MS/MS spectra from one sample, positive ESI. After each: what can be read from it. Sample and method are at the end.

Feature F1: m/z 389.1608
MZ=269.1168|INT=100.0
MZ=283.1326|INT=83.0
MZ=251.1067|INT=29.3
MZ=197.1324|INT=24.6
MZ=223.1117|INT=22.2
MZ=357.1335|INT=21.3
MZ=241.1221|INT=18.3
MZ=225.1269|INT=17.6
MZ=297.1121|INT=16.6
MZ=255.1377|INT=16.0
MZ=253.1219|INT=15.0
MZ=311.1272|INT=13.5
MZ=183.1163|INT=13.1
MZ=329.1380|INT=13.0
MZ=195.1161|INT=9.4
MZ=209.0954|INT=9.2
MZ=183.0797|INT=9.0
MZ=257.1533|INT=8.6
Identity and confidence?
Likely calcium adduct ion: CaC18H27N3O4+. (p = 0.80). Eluted at 140 s.

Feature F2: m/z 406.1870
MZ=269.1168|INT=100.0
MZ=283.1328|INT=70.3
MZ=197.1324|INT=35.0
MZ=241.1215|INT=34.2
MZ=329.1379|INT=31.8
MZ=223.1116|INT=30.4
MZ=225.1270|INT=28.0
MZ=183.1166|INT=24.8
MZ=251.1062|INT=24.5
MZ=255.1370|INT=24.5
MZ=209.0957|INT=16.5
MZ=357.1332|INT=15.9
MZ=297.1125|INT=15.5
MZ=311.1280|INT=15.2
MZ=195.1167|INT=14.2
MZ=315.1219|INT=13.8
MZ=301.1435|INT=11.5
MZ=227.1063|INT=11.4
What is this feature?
Likely calcium adduct ion: CaC17H34O8+. (p = 0.86). Eluted at 140 s.

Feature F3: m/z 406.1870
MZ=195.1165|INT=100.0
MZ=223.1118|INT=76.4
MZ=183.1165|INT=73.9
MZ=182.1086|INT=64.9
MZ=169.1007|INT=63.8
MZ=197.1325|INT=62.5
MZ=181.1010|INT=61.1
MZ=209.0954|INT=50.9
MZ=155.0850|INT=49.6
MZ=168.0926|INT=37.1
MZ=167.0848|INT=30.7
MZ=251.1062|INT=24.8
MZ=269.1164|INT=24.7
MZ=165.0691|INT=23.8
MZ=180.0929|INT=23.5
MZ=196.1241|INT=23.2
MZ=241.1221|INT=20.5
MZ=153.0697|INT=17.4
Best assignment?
Likely calcium adduct ion: CaC17H34O8+. (p = 0.76). Eluted at 140 s.

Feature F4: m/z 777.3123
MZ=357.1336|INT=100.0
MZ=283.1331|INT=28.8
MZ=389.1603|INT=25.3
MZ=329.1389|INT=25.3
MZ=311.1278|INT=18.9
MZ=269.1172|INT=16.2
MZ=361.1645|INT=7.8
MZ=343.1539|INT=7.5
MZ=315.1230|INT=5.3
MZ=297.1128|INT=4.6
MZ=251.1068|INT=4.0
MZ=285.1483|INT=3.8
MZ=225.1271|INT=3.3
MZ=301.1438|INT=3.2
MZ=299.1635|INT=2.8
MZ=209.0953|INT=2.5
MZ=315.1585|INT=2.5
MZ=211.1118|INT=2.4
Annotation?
[2M+H]+ of C21H24O7; a weak lead is CCC(C)C(=O)OC1C(OC(C)=O)c2c(ccc3ccc(=O)oc23)OC1(C)C or something close to it. This ion alone may not settle the call. (p = 0.53). Eluted at 141 s.
Peak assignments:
m/z 269.1172 C17H17O3+
m/z 283.1331 C18H19O3+
m/z 297.1128 C18H17O4+
m/z 311.1278 C19H19O4+
m/z 315.1230 C18H19O5+
m/z 329.1389 C19H21O5+
m/z 343.1539 C20H23O5+
m/z 357.1336 C20H21O6+
m/z 361.1645 C20H25O6+
m/z 389.1603 C21H25O7+

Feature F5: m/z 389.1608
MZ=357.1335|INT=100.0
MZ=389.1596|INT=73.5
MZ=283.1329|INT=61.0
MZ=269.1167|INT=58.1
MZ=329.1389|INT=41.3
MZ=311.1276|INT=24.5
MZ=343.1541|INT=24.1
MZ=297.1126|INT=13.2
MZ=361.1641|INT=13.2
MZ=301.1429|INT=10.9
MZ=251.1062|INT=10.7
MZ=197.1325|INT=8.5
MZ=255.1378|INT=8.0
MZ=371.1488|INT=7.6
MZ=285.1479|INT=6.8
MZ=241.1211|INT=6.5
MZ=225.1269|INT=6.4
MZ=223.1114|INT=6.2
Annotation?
Best ion formula, uncertain: C21H25O7+. This scan alone may not settle the call. (p = 0.73). Eluted at 142 s.
Peak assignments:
m/z 197.1325 C15H17+ (C6H8O7 lost)
m/z 223.1114 C16H15O+ (C5H10O6 lost)
m/z 225.1269 C16H17O+ (C5H8O6 lost)
m/z 241.1211 C16H17O2+ (C5H8O5 lost)
m/z 251.1062 C17H15O2+ (C4H10O5 lost)
m/z 255.1378 C17H19O2+ (C4H6O5 lost)
m/z 269.1167 C17H17O3+ (C4H8O4 lost)
m/z 283.1329 C18H19O3+ (C3H6O4 lost)
m/z 285.1479 C18H21O3+ (C3H4O4 lost)
m/z 297.1126 C18H17O4+ (C3H8O3 lost)
m/z 301.1429 C18H21O4+ (C3H4O3 lost)
m/z 311.1276 C19H19O4+ (C2H6O3 lost)
m/z 329.1389 C19H21O5+ (C2H4O2 lost)
m/z 343.1541 C20H23O5+ (CH2O2 lost)
m/z 357.1335 C20H21O6+ (CH4O lost)
m/z 361.1641 C20H25O6+ (CO lost)
m/z 371.1488 C21H23O6+ (H2O lost)
m/z 389.1596 precursor

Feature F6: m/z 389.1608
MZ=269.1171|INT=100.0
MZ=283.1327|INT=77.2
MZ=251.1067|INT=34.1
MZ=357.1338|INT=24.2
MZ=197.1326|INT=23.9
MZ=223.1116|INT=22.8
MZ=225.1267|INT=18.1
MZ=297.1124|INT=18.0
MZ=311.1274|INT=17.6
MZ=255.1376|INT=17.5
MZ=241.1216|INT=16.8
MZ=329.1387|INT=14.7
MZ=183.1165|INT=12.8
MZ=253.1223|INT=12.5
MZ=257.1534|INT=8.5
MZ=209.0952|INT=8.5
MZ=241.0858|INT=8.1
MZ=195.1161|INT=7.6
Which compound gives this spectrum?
Likely calcium adduct ion: CaC18H27N3O4+. (p = 0.80). Eluted at 142 s.

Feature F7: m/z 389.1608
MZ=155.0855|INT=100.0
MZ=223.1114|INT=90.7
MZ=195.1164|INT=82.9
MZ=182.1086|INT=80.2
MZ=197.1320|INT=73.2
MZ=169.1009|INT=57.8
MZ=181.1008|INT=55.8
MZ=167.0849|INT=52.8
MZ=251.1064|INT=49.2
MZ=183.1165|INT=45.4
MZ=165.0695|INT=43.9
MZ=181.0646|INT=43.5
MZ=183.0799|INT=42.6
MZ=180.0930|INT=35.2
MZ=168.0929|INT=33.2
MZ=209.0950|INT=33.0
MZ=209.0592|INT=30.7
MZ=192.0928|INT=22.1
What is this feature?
Likely calcium adduct ion: CaC18H27N3O4+. (p = 0.66). Eluted at 142 s.

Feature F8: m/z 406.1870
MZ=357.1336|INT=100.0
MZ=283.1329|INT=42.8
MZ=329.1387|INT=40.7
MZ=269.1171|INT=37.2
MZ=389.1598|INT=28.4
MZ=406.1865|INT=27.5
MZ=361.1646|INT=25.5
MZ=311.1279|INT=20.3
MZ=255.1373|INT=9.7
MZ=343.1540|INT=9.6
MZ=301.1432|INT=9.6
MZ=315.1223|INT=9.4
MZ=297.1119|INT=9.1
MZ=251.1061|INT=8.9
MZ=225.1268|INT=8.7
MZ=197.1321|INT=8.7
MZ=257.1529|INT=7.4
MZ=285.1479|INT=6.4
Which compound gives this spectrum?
Best ion formula, uncertain: C21H28NO7+. (p = 0.63). Eluted at 142 s.
Ranked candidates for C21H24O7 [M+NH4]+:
Basiliolide B, C=CC1(C)CCC2C(C)(C(=O)OC)C3C=C4C=C(OC)OC(=O)C1C42OC3=O, p=0.29
COC(=O)C1C2C3(CCC(OC(C)=O)C2(C)C(=O)O3)C2=CCC3CC21CC3=O, p=0.13
something else, p=0.58
Peak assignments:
m/z 197.1321 C15H17+
m/z 225.1268 C16H17O+ (C5H11NO6 lost)
m/z 255.1373 C17H19O2+ (C4H9NO5 lost)
m/z 257.1529 C17H21O2+ (C4H7NO5 lost)
m/z 269.1171 C17H17O3+ (C4H11NO4 lost)
m/z 283.1329 C18H19O3+ (C3H9NO4 lost)
m/z 285.1479 C18H21O3+ (C3H7NO4 lost)
m/z 297.1119 C18H17O4+ (C3H11NO3 lost)
m/z 301.1432 C18H21O4+ (C3H7NO3 lost)
m/z 311.1279 C19H19O4+ (C2H9NO3 lost)
m/z 315.1223 C18H19O5+ (C3H9NO2 lost)
m/z 329.1387 C19H21O5+ (C2H7NO2 lost)
m/z 343.1540 C20H23O5+ (CH5NO2 lost)
m/z 357.1336 C20H21O6+ (CH7NO lost)
m/z 361.1646 C20H25O6+ (CH3NO lost)
m/z 389.1598 C21H25O7+ (NH3 lost)
m/z 406.1865 precursor

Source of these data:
Organism: Thapsia garganica
Preparation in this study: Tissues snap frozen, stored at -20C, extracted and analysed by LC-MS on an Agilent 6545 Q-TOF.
Study: Thapsia Chemical Defense
Tags: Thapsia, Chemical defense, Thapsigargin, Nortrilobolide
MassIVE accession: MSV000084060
